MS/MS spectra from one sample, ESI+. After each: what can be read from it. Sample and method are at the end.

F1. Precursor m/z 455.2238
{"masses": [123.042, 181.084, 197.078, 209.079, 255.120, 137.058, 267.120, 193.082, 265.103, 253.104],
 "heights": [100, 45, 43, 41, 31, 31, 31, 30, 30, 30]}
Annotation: Ion C21H36NaO9+, likely [M+Na]+ of C21H36O9; structure open. This scan alone may not settle the call. Eluted at 11.9 min.
Assigned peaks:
  123.042 C5H8NaO2+
  137.058 C6H10NaO2+
  181.084 C8H14NaO3+
  193.082 C9H14NaO3+
  197.078 C8H14NaO4+
  253.104 C11H18NaO5+
  265.103 C12H18NaO5+

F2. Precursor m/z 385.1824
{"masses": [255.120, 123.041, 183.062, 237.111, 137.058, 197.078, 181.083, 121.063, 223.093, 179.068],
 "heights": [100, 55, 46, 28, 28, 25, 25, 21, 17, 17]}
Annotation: Tentative composition C17H30NaO8+. Eluted at 12.0 min.
Assigned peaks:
  121.063 C6H10NaO+
  123.041 C5H8NaO2+
  137.058 C6H10NaO2+
  179.068 C8H12NaO3+
  181.083 C8H14NaO3+
  183.062 C7H12NaO4+
  197.078 C8H14NaO4+
  223.093 C10H16NaO4+
  237.111 C11H18NaO4+
  255.120 C11H20NaO5+

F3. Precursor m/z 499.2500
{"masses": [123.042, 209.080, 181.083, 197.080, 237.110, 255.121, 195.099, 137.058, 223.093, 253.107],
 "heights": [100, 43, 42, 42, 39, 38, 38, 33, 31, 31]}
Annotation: Tentative composition C23H40NaO10+. This scan alone may not settle the call. Eluted at 12.0 min.
Assigned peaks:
  123.042 C5H8NaO2+
  137.058 C6H10NaO2+
  181.083 C8H14NaO3+
  195.099 C9H16NaO3+
  223.093 C10H16NaO4+

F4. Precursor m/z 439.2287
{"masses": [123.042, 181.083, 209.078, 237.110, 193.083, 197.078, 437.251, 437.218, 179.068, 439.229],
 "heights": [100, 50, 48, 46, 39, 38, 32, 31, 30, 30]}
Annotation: Tentative formulas, best first: C21H36NaO8+ (95% of fragment height). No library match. Eluted at 12.1 min.

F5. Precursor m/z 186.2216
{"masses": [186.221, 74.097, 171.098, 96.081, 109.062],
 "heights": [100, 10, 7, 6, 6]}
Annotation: Ion formula C12H28N+; adduct and structure open. Eluted at 12.2 min.

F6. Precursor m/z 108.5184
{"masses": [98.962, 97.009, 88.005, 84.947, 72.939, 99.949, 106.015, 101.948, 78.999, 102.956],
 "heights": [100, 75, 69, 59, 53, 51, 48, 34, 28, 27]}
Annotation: Likely inorganic or metal-containing ion. Eluted at 12.3 min.

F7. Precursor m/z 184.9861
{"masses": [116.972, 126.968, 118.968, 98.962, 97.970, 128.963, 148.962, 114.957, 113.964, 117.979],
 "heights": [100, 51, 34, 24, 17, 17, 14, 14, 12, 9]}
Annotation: Likely inorganic or metal-containing ion. Eluted at 12.3 min.

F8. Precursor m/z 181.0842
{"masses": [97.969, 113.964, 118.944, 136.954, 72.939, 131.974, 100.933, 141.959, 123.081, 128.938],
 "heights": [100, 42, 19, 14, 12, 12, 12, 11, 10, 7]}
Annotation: Likely inorganic or metal-containing ion. Eluted at 12.5 min.

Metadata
Source: Mus musculus
MS platform: maXis
Preparation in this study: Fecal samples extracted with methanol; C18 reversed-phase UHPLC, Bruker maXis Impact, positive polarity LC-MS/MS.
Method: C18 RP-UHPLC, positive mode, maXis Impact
Extract: methanol
Material: feces
Title: SEED Mouse Fecal
Tags: mouse, fecal, SEED
